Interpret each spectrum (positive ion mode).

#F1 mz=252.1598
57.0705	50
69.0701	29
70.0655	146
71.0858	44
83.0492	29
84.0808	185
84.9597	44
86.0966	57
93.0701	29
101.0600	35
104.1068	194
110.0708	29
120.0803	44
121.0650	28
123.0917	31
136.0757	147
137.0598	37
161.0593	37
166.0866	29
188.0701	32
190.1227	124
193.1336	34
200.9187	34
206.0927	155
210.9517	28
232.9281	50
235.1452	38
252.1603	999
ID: C14H22NO3+; most likely C14H21NO3 as [M+H]+. No structure assigned. A better scan would help confirm this. (p = 0.73). tR 1.2 min.
Peaks: 57.0705: C4H9+; 69.0701: C5H9+; 70.0655: C4H8N+; 71.0858: C5H11+; 83.0492: C5H7O+; 84.0808: C5H10N+; 86.0966: C5H12N+; 93.0701: C7H9+; 101.0600: C5H9O2+; 104.1068: C5H14NO+; 120.0803: C8H10N+; 121.0650: C8H9O+; 136.0757: C8H10NO+; 137.0598: C8H9O2+; 166.0866: C9H12NO2+; 190.1227: C12H16NO+; 206.0927: C12H14O3+•; 252.1603: precursor

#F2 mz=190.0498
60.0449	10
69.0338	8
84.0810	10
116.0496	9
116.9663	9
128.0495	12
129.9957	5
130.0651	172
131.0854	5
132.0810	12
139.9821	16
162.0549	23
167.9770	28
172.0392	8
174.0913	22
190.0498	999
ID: Likely Kynurenic acid, O=C(O)c1cc(=O)c2ccccc2[nH]1 (C10H7NO3, [M+H]+). A better scan would help confirm this. (p = 0.78). tR 1.2 min.
Structure candidates for C10H7NO3 [M+H]+, most likely first: Kynurenic acid, O=C(O)c1cc(=O)c2ccccc2[nH]1: 78%; not listed: 22%
Peaks: 69.0338: C4H5O+; 116.0496: C8H6N+; 128.0495: C9H6N+; 162.0549: C9H8NO2+; 172.0392: C10H6NO2+; 190.0498: precursor

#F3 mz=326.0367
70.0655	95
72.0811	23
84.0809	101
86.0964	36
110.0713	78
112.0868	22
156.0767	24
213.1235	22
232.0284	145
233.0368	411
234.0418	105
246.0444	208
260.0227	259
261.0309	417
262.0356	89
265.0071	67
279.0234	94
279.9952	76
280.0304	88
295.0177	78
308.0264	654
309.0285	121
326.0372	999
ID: Likely Urothion, CSc1c(C(O)CO)sc2nc3nc(N)[nH]c(=O)c3nc12 (C11H11N5O3S2, [M+H]+). Likely class: Pteridines and derivatives. (p = 0.77). tR 1.3 min.
Structure candidates for C11H11N5O3S2 [M+H]+, most likely first: Urothion, CSc1c(C(O)CO)sc2nc3nc(N)[nH]c(=O)c3nc12: 77%; not listed: 23%
Peaks: 70.0655: C4H8N+; 110.0713: C5H8N3+; 232.0284: C9H6N5OS+; 246.0444: C10H8N5OS+; 260.0227: C10H6N5O2S+; 261.0309: C10H7N5O2S+•; 265.0071: C9H7N5OS2+•; 279.0234: C10H9N5OS2+•; 279.9952: C9H6N5O2S2+; 295.0177: C10H9N5O2S2+•; 308.0264: C11H10N5O2S2+; 326.0372: precursor

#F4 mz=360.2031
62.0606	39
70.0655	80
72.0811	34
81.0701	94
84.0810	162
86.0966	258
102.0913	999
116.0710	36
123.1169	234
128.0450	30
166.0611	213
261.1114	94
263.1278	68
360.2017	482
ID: C17H30NO7+; most likely C17H29NO7 as [M+H]+. No structure assigned. (p = 0.85). tR 1.3 min.
Structure candidates for C17H29NO7 [M+H]+, most likely first: CC1(C)CC(OC(=O)CC(CC(=O)O)C(=O)O)CC(C)(C)N1CCO (in silico): 13%; not listed: 87%
Peaks: 70.0655: C4H8N+; 81.0701: C6H9+; 84.0810: C5H10N+; 86.0966: C5H12N+; 102.0913: C5H12NO+; 123.1169: C9H15+; 261.1114: C15H17O4+; 263.1278: C15H19O4+; 360.2017: precursor

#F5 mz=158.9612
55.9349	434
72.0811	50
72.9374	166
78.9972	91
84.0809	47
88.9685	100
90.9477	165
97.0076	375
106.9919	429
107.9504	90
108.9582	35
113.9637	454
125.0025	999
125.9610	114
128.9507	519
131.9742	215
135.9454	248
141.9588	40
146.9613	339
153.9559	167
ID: Likely inorganic or metal-containing ion. (p = 0.80). tR 1.3 min.

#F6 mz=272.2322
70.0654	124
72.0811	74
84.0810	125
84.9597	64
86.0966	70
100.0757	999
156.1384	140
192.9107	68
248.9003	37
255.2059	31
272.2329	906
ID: C14H30N3O2+; most likely C14H29N3O2 as [M+H]+. No structure assigned. (p = 0.88). tR 1.3 min.
Peaks: 70.0654: C4H8N+; 72.0811: C4H10N+; 84.0810: C5H10N+; 86.0966: C5H12N+; 100.0757: C5H10NO+; 156.1384: C9H18NO+; 272.2329: precursor

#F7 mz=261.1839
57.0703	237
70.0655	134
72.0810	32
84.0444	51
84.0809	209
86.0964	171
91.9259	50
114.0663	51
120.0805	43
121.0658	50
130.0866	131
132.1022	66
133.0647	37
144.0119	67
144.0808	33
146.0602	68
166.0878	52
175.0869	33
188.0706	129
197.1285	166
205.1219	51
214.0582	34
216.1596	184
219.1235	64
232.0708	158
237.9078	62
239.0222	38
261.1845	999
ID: Losses from the precursor: C4H8 to 205.1219. Fragments with one fitting formula: 86.0964 C5H12N+, 84.0809 C5H10N+, 72.0810 C4H10N+, 70.0655 C4H8N+, 57.0703 C4H9+. No formula scored well. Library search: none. tR 1.2 min.

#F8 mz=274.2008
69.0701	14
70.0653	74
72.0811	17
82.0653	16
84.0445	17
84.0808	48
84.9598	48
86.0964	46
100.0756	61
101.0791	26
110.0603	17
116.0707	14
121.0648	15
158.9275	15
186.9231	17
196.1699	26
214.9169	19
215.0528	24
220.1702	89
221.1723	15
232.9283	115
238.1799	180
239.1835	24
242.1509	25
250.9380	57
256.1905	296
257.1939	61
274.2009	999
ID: C14H28NO4+; most likely C14H27NO4 as [M+H]+. No structure assigned. (p = 0.85). tR 1.2 min.
Peaks: 69.0701: C5H9+; 70.0653: C4H8N+; 72.0811: C4H10N+; 82.0653: C5H8N+; 84.0445: C4H6NO+; 84.0808: C5H10N+; 86.0964: C5H12N+; 100.0756: C5H10NO+; 110.0603: C6H8NO+; 116.0707: C5H10NO2+; 121.0648: C8H9O+; 196.1699: C12H22NO+; 220.1702: C14H22NO+; 238.1799: C14H24NO2+; 256.1905: C14H26NO3+; 274.2009: precursor

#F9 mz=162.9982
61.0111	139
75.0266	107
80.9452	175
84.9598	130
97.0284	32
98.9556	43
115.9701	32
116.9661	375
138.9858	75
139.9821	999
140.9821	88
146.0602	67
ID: Likely inorganic or metal-containing ion. (p = 0.80). tR 1.3 min.

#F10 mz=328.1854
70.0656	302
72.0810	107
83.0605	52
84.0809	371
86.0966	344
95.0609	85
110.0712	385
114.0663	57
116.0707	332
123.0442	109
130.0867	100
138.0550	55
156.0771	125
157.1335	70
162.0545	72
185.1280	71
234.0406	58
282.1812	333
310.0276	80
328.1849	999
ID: C15H26N3O5+; most likely C15H25N3O5 as [M+H]+. No structure assigned. (p = 0.73). tR 1.3 min.
Peaks: 70.0656: C4H8N+; 72.0810: C4H10N+; 83.0605: C4H7N2+; 84.0809: C5H10N+; 86.0966: C5H12N+; 95.0609: C5H7N2+; 110.0712: C5H8N3+; 114.0663: C4H8N3O+; 116.0707: C5H10NO2+; 123.0442: C7H7O2+; 130.0867: C6H12NO2+; 138.0550: C7H8NO2+; 156.0771: C6H10N3O2+; 157.1335: C8H17N2O+; 162.0545: C9H8NO2+; 185.1280: C9H17N2O2+; 282.1812: C14H24N3O3+; 328.1849: precursor

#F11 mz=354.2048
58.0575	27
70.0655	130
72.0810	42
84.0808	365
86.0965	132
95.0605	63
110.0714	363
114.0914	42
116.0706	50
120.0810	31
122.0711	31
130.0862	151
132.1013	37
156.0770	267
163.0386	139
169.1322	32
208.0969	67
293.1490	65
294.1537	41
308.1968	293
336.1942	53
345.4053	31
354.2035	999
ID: C17H28N3O5+; most likely C17H27N3O5 as [M+H]+. No structure assigned. (p = 0.71). tR 1.3 min.
Peaks: 70.0655: C4H8N+; 72.0810: C4H10N+; 84.0808: C5H10N+; 86.0965: C5H12N+; 95.0605: C5H7N2+; 110.0714: C5H8N3+; 114.0914: C6H12NO+; 116.0706: C5H10NO2+; 120.0810: C8H10N+; 122.0711: C6H8N3+; 130.0862: C6H12NO2+; 132.1013: C6H14NO2+; 156.0770: C6H10N3O2+; 163.0386: C9H7O3+; 208.0969: C11H14NO3+; 293.1490: C15H21N2O4+; 308.1968: C16H26N3O3+; 354.2035: precursor

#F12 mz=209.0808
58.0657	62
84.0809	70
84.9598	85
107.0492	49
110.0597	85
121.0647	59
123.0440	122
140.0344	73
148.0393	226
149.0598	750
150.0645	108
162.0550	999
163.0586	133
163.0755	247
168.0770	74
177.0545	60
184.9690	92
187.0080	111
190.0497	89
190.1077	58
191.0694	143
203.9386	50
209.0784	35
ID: C11H13O4+; most likely C11H12O4 as [M+H]+. No structure assigned. tR 1.1 min.

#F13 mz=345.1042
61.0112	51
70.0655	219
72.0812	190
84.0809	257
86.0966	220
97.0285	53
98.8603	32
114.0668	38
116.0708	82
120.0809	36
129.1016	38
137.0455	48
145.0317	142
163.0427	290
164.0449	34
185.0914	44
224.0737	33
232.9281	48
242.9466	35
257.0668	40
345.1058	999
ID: Fragments with one fitting formula: 120.0809 C8H10N+, 116.0708 C5H10NO2+, 86.0966 C5H12N+, 84.0809 C5H10N+, 72.0812 C4H10N+, 70.0655 C4H8N+. No formula scored well. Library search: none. tR 1.3 min.

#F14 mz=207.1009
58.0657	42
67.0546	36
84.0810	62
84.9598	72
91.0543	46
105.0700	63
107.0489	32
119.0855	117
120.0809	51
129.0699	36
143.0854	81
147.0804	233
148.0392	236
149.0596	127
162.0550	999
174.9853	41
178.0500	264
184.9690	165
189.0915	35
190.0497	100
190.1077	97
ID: The ion is C12H15O3+. Some main peaks are unassigned, so the spectrum may be mixed. tR 1.2 min.

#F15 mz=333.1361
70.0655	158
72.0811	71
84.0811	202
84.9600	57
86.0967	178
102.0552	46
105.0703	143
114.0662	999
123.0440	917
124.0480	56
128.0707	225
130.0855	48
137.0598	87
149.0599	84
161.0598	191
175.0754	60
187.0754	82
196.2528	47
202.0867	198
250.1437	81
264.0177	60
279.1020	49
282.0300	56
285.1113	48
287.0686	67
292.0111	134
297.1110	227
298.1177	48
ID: Fragments with one fitting formula: 128.0707 C6H10NO2+, 105.0703 C8H9+, 86.0967 C5H12N+, 84.0811 C5H10N+, 72.0811 C4H10N+, 70.0655 C4H8N+. No formula scored well. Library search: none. tR 1.2 min.

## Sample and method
Sample origin: Mus musculus
Instrument: Q Exactive
Preparation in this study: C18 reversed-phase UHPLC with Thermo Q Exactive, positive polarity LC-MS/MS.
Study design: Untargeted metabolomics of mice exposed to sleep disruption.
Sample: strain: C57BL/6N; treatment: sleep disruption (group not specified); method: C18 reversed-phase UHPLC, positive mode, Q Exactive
Title: ONR MouseStudy
